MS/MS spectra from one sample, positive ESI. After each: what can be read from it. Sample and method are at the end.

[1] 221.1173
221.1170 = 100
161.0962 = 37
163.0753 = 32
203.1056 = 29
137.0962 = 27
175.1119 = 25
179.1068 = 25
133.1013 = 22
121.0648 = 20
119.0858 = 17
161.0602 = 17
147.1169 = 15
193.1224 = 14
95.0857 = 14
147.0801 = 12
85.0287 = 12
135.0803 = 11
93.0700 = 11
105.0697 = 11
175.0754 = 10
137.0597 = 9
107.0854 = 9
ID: Low-mass fragments fit 147.1169 C11H15+, 137.0962 C9H13O+, 137.0597 C8H9O2+, 135.0803 C9H11O+, 133.1013 C10H13+, 121.0648 C8H9O+, 119.0858 C9H11+, 107.0854 C8H11+, 105.0697 C8H9+, 95.0857 C7H11+, 93.0700 C7H9+, 85.0287 C4H5O2+. Retention 6.2 min.

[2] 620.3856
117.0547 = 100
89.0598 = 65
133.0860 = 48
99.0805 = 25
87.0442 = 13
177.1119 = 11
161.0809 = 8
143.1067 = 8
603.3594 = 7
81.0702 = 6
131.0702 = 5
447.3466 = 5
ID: Low-mass fragments fit 161.0809 C7H13O4+, 143.1067 C8H15O2+, 133.0860 C6H13O3+, 117.0547 C5H9O3+, 99.0805 C6H11O+, 89.0598 C4H9O2+, 87.0442 C4H7O2+, 81.0702 C6H9+. Retention 6.2 min.

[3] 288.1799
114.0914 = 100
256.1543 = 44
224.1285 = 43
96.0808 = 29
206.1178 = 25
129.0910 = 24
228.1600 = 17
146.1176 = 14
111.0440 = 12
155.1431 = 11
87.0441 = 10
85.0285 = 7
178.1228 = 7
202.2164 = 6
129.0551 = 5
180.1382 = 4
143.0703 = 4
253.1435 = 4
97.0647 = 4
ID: Low-mass fragments fit 155.1431 C10H19O+, 146.1176 C7H16NO2+, 129.0910 C7H13O2+, 114.0914 C6H12NO+, 111.0440 C6H7O2+, 96.0808 C6H10N+, 87.0441 C4H7O2+, 85.0285 C4H5O2+. Retention 6.2 min.

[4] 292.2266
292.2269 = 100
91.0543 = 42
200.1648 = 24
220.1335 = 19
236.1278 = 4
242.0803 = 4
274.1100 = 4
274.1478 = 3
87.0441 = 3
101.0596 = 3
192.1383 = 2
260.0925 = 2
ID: Low-mass fragments fit 101.0596 C5H9O2+, 91.0543 C7H7+, 87.0441 C4H7O2+. Retention 6.3 min.

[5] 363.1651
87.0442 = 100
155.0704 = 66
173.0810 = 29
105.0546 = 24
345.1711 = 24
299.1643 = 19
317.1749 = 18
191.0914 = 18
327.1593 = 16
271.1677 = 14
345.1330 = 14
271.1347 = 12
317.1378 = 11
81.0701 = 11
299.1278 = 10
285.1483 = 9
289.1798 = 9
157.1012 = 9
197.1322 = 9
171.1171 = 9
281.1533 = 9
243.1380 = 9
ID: Low-mass fragments fit 173.0810 C8H13O4+, 157.1012 C12H13+, 155.0704 C8H11O3+, 105.0546 C4H9O3+, 87.0442 C4H7O2+, 81.0701 C6H9+. Retention 6.3 min.

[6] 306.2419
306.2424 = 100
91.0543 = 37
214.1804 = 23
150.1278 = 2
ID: Low-mass fragments fit 91.0543 C7H7+. Retention 6.3 min.

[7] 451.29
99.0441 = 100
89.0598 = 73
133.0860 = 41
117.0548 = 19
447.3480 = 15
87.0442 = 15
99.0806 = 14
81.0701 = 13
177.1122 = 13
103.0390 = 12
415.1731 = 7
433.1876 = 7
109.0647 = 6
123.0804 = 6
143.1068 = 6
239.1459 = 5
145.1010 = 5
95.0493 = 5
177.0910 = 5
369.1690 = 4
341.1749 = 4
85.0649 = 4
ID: Low-mass fragments fit 143.1068 C8H15O2+, 133.0860 C6H13O3+, 123.0804 C8H11O+, 117.0548 C5H9O3+, 109.0647 C7H9O+, 103.0390 C4H7O3+, 99.0806 C6H11O+, 99.0441 C5H7O2+, 89.0598 C4H9O2+, 87.0442 C4H7O2+, 81.0701 C6H9+. Retention 6.3 min.

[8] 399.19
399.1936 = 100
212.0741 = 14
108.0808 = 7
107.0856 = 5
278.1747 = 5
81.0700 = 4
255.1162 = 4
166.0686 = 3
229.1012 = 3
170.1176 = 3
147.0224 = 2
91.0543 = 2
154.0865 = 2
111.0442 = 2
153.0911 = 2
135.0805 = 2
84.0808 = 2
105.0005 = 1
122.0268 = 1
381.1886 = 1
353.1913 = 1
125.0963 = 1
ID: Low-mass fragments fit 170.1176 C9H16NO2+, 154.0865 C8H12NO2+, 153.0911 C9H13O2+, 135.0805 C9H11O+, 125.0963 C8H13O+, 111.0442 C6H7O2+, 108.0808 C7H10N+, 107.0856 C8H11+, 91.0543 C7H7+, 84.0808 C5H10N+, 81.0700 C6H9+. Retention 6.4 min.

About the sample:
Source given for the study: environmental samples
Acquired on: Q Exactive
Study design: Coral reef dissolved organic matter was extracted from incubation experiments in Hawaii and analysed by untargeted LC-MS/MS. The design likely compares incubations with different benthic organisms and water sources.
Preparation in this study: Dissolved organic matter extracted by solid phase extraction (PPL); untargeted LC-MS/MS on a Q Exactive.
Extract: solid phase extraction PPL
Setting: coral reef incubation experiment
Material: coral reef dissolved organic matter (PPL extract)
Title: Coral reef DOM - REACTOME Hawaii 2017
